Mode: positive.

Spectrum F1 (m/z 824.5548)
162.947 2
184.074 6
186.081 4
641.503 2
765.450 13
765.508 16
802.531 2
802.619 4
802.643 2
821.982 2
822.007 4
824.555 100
Best ion formula, uncertain: C44H84KNO8P+. Another ion of the same compound would help confirm this. tR 143 s.

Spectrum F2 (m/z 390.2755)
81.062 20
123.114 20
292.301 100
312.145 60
Composition C20H41NO4P+; not identified further. A better scan would help confirm this. tR 141 s.
Peaks:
- 292.301 C20H38N+ (loss of H3PO4)
Chance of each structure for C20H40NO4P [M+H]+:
- CCCCCC=CCC=CCCCCCCCCNCCOP(=O)(O)O (in silico) (13%)
- none of these (87%)

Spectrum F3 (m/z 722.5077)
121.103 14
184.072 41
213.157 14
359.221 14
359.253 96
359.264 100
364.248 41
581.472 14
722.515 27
Best ion formula, uncertain: C41H73NO7P+. tR 141 s.
Peaks:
- 184.072 C5H15NO4P+
- 364.248 C21H34NO4+
- 722.515 C41H73NO7P+ (precursor)

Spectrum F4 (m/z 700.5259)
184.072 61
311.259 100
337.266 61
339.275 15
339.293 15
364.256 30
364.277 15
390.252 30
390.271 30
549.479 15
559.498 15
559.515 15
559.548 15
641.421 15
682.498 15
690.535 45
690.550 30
Best ion formula, uncertain: C39H75NO7P+. Likely class: Glycerophospholipids. tR 145 s.
Peaks:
- 184.072 C5H15NO4P+
- 311.259 C19H35O3+
- 559.548 C38H71O2+

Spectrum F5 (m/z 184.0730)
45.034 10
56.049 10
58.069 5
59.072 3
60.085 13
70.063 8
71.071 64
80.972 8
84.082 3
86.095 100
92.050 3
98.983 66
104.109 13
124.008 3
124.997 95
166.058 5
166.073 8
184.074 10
Composition C5H15NO4P+; not identified further. A better scan would help confirm this. Much of the strong signal is not assigned to this ion. tR 146 s.

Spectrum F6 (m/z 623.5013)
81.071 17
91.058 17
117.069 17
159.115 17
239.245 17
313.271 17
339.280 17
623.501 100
Best ion formula, uncertain: C41H67O4+. tR 143 s.
Peaks:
- 81.071 C6H9+
- 117.069 C9H9+
- 159.115 C12H15+
- 313.271 C19H37O3+
- 623.501 C41H67O4+ (precursor)

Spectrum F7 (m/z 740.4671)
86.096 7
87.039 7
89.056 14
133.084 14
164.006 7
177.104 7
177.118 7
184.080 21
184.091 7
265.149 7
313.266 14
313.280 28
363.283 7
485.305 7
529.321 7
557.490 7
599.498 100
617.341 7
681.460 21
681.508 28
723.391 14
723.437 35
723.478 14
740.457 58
Precursor loses NH3 to 723.437. Small ions: 86.096 C5H12N+. The spectrum may be mixed. tR 144 s.

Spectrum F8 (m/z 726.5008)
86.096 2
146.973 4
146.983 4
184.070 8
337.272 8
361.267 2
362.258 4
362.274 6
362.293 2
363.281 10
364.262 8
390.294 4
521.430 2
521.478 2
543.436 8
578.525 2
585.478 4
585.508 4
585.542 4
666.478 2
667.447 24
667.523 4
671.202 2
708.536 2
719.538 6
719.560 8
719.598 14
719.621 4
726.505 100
Composition C38H74NNaO8P+; not identified further. Likely class: Glycerophospholipids. Another ion of the same compound would help confirm this. tR 147 s.
Peaks:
- 86.096 C5H12N+
- 146.983 C4H4O4P+
- 666.478 C36H70NNaO6P+ (loss of C2H4O2)
- 726.505 C38H74NNaO8P+ (precursor)

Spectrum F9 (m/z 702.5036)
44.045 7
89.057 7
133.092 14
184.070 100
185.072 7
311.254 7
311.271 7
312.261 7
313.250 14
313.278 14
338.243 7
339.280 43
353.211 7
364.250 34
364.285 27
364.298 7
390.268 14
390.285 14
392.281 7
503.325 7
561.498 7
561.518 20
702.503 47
Best ion formula, uncertain: C38H73NO8P+. tR 145 s.
Peaks:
- 311.271 C23H35+
- 313.250 C22H33O+
- 338.243 C16H37NO4P+
- 364.250 C21H34NO4+
- 364.285 C22H38NO3+
- 392.281 C23H38NO4+
- 561.498 C33H70O4P+
- 702.503 C38H73NO8P+ (precursor)

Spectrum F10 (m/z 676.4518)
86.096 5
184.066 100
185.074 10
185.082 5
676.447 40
Best ion formula, uncertain: C35H67NO9P+. Likely class: Glycerophospholipids. A better scan would help confirm this. tR 144 s.
Peaks:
- 86.096 C5H12N+
- 185.082 C9H13O4+
- 676.447 C35H67NO9P+ (precursor)

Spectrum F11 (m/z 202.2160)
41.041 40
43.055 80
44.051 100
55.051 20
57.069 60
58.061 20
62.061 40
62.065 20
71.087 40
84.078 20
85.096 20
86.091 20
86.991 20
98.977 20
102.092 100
Composition C12H28NO+; not identified further. tR 142 s.
Peaks:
- 43.055 C3H7+
- 57.069 C4H9+
- 62.061 C2H8NO+
- 71.087 C5H11+
- 102.092 C5H12NO+

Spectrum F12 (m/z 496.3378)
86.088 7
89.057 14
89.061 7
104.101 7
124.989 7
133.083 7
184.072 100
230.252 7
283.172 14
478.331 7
Composition C24H51NO7P+; not identified further. A better scan would help confirm this. tR 141 s.
Peaks:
- 184.072 C5H15NO4P+
- 478.331 C24H49NO6P+ (loss of H2O)

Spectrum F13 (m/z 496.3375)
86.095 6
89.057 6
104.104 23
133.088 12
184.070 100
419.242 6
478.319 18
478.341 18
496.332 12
Composition C24H51NO7P+; not identified further. A better scan would help confirm this. tR 146 s.

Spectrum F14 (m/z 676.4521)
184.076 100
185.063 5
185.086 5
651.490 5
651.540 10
Best ion formula, uncertain: C35H67NO9P+. tR 142 s.
Peaks:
- 184.076 C12H10NO+

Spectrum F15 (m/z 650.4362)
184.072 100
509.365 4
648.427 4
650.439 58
Probably PC 25:1;O, C33H64NO9P, as [M+H]+. tR 147 s.
Peaks:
- 184.072 C5H15NO4P+
- 650.439 C33H65NO9P+ (precursor)

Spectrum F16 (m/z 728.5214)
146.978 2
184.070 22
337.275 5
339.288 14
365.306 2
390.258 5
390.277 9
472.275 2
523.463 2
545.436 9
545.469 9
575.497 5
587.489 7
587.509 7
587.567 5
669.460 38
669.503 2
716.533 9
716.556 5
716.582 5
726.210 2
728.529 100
Best ion formula, uncertain: C40H75NO8P+. A better scan would help confirm this. tR 147 s.

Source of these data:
Organism or sample type: Homo sapiens
Instrument: ABI Sciex 6600 TripleTOF
Genotype: circLARP2 knockout
Material: Cultured cells
Strain: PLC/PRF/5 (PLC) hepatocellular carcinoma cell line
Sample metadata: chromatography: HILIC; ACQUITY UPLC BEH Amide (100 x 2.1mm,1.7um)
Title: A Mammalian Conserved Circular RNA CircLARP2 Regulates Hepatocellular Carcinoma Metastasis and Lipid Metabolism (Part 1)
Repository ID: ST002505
